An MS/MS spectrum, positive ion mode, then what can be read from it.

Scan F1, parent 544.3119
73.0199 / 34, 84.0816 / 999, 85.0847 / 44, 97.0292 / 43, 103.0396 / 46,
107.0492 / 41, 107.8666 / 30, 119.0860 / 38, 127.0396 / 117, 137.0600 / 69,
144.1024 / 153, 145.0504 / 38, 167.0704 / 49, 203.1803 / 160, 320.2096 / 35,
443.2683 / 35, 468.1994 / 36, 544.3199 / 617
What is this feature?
Fragments with one fitting formula: 144.1024 C7H14NO2+, 127.0396 C6H7O3+, 84.0816 C5H10N+. Commonly read as 84.0816 (lysine or pipecolate immonium), though other structures fit. Observed at 776 s.

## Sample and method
Sample origin: Cyrtopodium glutiniferum
Instrument: Q Exactive Plus
Preparation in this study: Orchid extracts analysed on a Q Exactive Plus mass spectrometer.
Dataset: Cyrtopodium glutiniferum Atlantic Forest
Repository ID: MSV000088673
